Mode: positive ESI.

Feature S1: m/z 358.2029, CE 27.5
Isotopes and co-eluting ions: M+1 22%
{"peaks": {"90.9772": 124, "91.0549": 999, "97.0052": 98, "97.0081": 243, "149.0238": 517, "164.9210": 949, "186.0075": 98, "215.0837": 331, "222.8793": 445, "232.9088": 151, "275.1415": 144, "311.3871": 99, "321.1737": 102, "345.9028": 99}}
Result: Ion formula probably C21H28NO4+. A better scan would help confirm this. Much of the strong signal is not assigned to this ion. Elutes at 0.0 min.

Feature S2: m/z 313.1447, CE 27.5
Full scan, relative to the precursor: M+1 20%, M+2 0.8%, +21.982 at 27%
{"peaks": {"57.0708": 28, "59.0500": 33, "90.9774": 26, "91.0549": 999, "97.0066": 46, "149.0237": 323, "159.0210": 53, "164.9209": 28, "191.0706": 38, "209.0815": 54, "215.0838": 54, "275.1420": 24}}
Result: [M+H]+ of C19H20O4; probably Benzyl butyl phthalate, CCCCOC(=O)c1ccccc1C(=O)OCc1ccccc1 or a near isomer. (p = 0.83). Elutes at 0.0 min.
Peak formulas, by exact mass: m/z 209.0815 C11H13O4+; m/z 149.0237 C8H5O3+; m/z 91.0549 C7H7+
Structure candidates for C19H20O4 [M+H]+, most likely first: Benzyl butyl phthalate, CCCCOC(=O)c1ccccc1C(=O)OCc1ccccc1: 0.83; not listed: 0.17

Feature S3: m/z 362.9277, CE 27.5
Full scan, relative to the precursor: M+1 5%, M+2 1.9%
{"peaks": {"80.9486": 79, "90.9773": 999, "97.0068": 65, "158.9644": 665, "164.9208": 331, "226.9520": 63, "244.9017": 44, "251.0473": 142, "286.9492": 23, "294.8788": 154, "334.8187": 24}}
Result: Likely inorganic or metal-containing ion. (p = 0.80). Elutes at 0.0 min.

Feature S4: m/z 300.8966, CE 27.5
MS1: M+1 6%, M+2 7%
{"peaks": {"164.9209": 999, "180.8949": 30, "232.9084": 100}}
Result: Likely inorganic or metal-containing ion. (p = 0.80). Elutes at 0.0 min.

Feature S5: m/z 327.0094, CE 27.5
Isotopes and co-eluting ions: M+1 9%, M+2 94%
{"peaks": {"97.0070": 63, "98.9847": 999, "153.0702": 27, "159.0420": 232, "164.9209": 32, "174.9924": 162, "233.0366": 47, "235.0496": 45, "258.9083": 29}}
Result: Ion formula probably C9H19Cl3O4P+. Elutes at 0.0 min.

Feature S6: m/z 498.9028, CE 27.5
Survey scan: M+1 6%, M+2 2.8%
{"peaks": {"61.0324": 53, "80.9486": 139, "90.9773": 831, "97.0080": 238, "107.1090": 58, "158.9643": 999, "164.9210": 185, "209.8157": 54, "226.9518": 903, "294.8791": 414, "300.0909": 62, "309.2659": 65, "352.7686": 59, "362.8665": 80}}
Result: Likely inorganic or metal-containing ion. (p = 0.80). Elutes at 0.1 min.

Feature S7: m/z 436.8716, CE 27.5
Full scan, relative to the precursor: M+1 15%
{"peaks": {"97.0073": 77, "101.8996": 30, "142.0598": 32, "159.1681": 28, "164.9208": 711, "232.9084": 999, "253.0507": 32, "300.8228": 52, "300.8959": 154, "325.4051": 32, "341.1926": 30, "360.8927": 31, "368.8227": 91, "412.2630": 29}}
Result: Likely inorganic or metal-containing ion. (p = 0.80). Elutes at 0.1 min.

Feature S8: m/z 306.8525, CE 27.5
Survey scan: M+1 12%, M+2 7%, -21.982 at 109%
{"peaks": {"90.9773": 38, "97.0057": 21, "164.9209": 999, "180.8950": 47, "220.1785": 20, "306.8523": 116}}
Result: Likely inorganic or metal-containing ion. (p = 0.80). Elutes at 0.1 min.

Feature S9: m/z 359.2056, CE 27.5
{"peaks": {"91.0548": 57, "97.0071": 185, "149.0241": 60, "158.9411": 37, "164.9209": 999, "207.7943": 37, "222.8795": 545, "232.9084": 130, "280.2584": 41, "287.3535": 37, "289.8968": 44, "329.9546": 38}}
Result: Ion formula probably C21H28NO4+. The selected precursor is its M+1 isotope peak. The spectrum may be mixed. Elutes at 0.1 min.

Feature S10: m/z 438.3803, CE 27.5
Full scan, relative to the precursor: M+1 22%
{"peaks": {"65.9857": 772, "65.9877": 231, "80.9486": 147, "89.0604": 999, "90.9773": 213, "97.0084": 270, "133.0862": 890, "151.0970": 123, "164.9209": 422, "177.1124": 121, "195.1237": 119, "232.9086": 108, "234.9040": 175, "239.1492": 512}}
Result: Ion C23H52NO6+, likely [M+NH4]+ of C23H48O6; structure open. Likely class: Organooxygen compounds. A better scan would help confirm this. (p = 0.88). Elutes at 0.1 min.
Peak formulas, by exact mass: m/z 239.1492 C10H23O6+; m/z 195.1237 C8H19O5+; m/z 151.0970 C6H15O4+
Structure candidates for C23H48O6 [M+NH4]+, most likely first: 2-[2-[2-[2-(2-tridecoxyethoxy)ethoxy]ethoxy]ethoxy]ethanol, CCCCCCCCCCCCCOCCOCCOCCOCCOCCO: 0.25; CCCCCCCCCCCC(C)OCCOCCOCCOCCOCCO (in silico): 0.04; not listed: 0.71

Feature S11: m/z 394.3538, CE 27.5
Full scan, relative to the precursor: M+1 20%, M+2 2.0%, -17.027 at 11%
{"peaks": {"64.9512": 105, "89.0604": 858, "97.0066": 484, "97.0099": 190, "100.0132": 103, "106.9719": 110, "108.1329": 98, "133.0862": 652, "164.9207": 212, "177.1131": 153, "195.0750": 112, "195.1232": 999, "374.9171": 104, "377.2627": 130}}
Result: Ion C21H48NO5+, likely [M+NH4]+ of C21H44O5; structure open. A better scan would help confirm this. (p = 0.85). Elutes at 0.1 min.
Peak formulas, by exact mass: m/z 195.1232 C8H19O5+
Structure candidates for C21H44O5 [M+NH4]+, most likely first: 2-[2-[2-(2-tridecoxyethoxy)ethoxy]ethoxy]ethanol, CCCCCCCCCCCCCOCCOCCOCCOCCO: 0.18; CCCCCCCCCCCC(C)OCCOCCOCCOCCO (in silico): 0.03; not listed: 0.79

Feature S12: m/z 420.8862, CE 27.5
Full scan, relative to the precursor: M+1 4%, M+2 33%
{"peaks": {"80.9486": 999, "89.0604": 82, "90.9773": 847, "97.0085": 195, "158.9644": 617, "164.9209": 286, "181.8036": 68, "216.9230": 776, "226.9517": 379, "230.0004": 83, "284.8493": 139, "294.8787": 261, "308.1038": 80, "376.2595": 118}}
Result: Likely inorganic or metal-containing ion. (p = 0.80). Elutes at 0.1 min.

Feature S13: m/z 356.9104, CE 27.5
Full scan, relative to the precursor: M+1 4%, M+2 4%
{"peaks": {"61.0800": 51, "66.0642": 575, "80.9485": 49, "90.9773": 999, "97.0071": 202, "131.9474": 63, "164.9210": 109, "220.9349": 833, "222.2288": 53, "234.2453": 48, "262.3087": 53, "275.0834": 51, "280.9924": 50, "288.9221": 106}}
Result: Likely inorganic or metal-containing ion. (p = 0.80). Elutes at 0.1 min.

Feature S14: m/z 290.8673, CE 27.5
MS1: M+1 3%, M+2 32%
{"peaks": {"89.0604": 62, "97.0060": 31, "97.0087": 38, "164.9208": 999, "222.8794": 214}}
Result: Likely inorganic or metal-containing ion. (p = 0.80). Elutes at 0.1 min.

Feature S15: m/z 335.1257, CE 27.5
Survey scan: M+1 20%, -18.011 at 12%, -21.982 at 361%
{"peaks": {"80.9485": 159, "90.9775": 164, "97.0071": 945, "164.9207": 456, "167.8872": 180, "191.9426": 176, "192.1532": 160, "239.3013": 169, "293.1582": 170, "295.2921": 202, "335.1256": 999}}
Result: Ion formula C19H20NaO4+; adduct and structure open. Another ion of the same compound would help confirm this. Much of the strong signal is not assigned to this ion. Elutes at 0.2 min.

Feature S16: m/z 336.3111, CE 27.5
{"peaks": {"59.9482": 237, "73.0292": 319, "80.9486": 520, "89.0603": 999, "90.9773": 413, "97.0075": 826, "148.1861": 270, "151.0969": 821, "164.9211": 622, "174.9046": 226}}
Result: Ion formula C18H42NO4+; adduct and structure open. A better scan would help confirm this. Much of the strong signal is not assigned to this ion. The spectrum may be mixed. Elutes at 0.2 min.

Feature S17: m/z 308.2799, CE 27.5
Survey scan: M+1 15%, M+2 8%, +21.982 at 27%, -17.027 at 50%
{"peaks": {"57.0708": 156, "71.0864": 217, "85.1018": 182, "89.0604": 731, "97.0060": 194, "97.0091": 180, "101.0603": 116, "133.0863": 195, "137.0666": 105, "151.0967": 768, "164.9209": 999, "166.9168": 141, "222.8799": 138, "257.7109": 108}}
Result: Ion C16H38NO4+, likely [M+NH4]+ of C16H34O4; structure open. (p = 0.84). Elutes at 0.2 min.
Peak formulas, by exact mass: m/z 151.0967 C6H15O4+; m/z 101.0603 C5H9O2+; m/z 85.1018 C6H13+; m/z 71.0864 C5H11+; m/z 57.0708 C4H9+
Structure candidates for C16H34O4 [M+NH4]+, most likely first: 2-[2-(2-decoxyethoxy)ethoxy]ethanol, CCCCCCCCCCOCCOCCOCCO: 0.21; 2-[2-(2-decan-2-yloxyethoxy)ethoxy]ethanol, CCCCCCCCC(C)OCCOCCOCCO: 0.16; 2-[2-[2-(3-methylnonoxy)ethoxy]ethoxy]ethanol, CCCCCCC(C)CCOCCOCCOCCO: 0.03; 2-[2-(2-decan-3-yloxyethoxy)ethoxy]ethanol, CCCCCCCC(CC)OCCOCCOCCO: 0.03; not listed: 0.57

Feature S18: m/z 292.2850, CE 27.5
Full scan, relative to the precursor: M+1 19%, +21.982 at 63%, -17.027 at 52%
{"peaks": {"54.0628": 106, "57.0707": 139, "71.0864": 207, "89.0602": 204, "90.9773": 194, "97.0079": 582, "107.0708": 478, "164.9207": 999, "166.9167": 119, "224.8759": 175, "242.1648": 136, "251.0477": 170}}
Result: Ion formula probably C16H38NO3+. Much of the strong signal is not assigned to this ion. Elutes at 0.2 min.

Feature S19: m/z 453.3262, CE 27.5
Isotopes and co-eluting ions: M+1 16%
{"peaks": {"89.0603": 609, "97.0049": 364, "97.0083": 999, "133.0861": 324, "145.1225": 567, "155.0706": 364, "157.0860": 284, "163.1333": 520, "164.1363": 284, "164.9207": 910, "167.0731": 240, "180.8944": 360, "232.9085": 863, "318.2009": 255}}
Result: Ion formula C22H46NO8+; adduct and structure open. The selected precursor is its M+1 isotope peak. Elutes at 0.2 min.

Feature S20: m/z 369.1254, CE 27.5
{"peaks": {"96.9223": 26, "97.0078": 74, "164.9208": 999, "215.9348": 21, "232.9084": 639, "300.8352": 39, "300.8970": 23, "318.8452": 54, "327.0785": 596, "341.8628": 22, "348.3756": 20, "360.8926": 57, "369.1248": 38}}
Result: Ion formula probably C21H22O4P+. This spectrum alone may not be enough to confirm it. Much of the strong signal is not assigned to this ion. The spectrum may be mixed. Elutes at 0.2 min.

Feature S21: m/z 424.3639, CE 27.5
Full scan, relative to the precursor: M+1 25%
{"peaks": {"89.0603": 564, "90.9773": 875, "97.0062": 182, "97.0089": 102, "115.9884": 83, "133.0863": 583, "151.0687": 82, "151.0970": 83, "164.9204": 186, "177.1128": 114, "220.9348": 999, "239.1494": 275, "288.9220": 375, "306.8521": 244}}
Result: Ion formula probably C22H50NO6+. A better scan would help confirm this. Much of the strong signal is not assigned to this ion. Elutes at 0.2 min.

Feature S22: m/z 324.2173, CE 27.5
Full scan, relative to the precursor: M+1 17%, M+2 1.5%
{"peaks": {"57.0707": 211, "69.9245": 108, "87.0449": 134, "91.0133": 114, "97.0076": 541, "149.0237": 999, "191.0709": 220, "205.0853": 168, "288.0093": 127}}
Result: Ion formula C18H30NO4+; adduct and structure open. A better scan would help confirm this. (p = 0.94). Elutes at 0.2 min.
Peak formulas, by exact mass: m/z 149.0237 C8H5O3+; m/z 87.0449 C4H7O2+; m/z 57.0707 C4H9+
Structure candidates for C18H26O4 [M+NH4]+, most likely first: 2-O-heptyl 1-O-propyl benzene-1,2-dicarboxylate, CCCCCCCOC(=O)c1ccccc1C(=O)OCCC: 0.13; CCCOC(=O)c1ccccc1C(=O)OC(C(C)C)C(C)C: 0.05; 4-O-heptyl 1-O-propyl benzene-1,4-dicarboxylate, CCCCCCCOC(=O)c1ccc(C(=O)OCCC)cc1: 0.04; not listed: 0.78

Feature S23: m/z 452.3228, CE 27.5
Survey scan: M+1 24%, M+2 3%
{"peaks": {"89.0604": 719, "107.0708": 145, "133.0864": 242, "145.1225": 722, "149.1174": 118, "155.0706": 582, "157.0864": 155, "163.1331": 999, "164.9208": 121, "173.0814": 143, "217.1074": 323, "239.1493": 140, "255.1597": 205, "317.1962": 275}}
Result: [M+NH4]+ of C22H42O8, probably Bis[2-(2-butoxyethoxy)ethyl] hexandioate, CCCCOCCOCCOC(=O)CCCCC(=O)OCCOCCOCCCC. (p = 0.70). Elutes at 0.2 min.
Peak formulas, by exact mass: m/z 239.1493 C10H23O6+; m/z 217.1074 C10H17O5+; m/z 173.0814 C8H13O4+; m/z 163.1331 C8H19O3+ (piece *OCCOCCOCCCC); m/z 157.0864 C8H13O3+; m/z 155.0706 C8H11O3+; m/z 149.1174 C7H17O3+; m/z 145.1225 C8H17O2+ (piece *CCOCCOCCCC); m/z 133.0864 C6H13O3+; m/z 107.0708 C4H11O3+; m/z 89.0604 C4H9O2+
Structure candidates for C22H42O8 [M+NH4]+, most likely first: Bis[2-(2-butoxyethoxy)ethyl] hexandioate, CCCCOCCOCCOC(=O)CCCCC(=O)OCCOCCOCCCC: 0.70; not listed: 0.30

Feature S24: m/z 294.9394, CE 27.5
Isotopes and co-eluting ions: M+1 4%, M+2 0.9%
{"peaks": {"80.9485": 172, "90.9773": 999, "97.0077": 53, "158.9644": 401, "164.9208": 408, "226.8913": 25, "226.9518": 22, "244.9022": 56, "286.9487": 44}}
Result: Likely inorganic or metal-containing ion. (p = 0.80). Elutes at 0.2 min.

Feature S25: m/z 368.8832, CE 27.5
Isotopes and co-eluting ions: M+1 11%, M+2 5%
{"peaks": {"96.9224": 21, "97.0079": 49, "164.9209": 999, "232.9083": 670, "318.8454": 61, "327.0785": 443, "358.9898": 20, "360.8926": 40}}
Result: Likely inorganic or metal-containing ion. (p = 0.80). Elutes at 0.2 min.

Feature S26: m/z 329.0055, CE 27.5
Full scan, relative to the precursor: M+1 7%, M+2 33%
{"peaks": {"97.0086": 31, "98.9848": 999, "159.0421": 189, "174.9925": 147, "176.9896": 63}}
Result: Ion formula probably C9H19Cl3O4P+. The selected precursor is its M+2 isotope peak. Elutes at 0.2 min.

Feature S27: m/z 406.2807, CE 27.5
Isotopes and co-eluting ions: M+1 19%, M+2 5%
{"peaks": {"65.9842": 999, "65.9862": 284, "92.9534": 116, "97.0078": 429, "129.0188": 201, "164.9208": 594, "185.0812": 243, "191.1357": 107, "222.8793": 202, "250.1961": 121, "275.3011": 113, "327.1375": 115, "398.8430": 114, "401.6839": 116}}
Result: Ion formula probably C20H40NO7+. This spectrum alone may not be enough to confirm it. Much of the strong signal is not assigned to this ion. Elutes at 0.2 min.

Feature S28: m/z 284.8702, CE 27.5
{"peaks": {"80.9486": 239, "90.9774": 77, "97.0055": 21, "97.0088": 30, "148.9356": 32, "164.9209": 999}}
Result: Likely inorganic or metal-containing ion. (p = 0.80) The spectrum may be mixed. Elutes at 0.2 min.

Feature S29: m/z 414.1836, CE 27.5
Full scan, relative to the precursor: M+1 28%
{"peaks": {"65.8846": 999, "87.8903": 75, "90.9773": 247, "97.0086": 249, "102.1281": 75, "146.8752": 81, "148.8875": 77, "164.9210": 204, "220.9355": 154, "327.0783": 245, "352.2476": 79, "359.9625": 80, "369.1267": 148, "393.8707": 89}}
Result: Losses from the precursor: C2H7N to 369.1267. Low-mass fragments fit 102.1281 C6H16N+. Formula: undetermined. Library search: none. Elutes at 0.2 min.

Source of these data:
Sample origin: Homo sapiens
Instrument: Thermo Q Exactive Orbitrap
Treatment: adipogenic differentiation cocktail
Time: day 0
Strain: TERT-hWA
Extract: ACN phase
Method: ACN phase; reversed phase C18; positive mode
Material: Adipocyte spheroids
Study: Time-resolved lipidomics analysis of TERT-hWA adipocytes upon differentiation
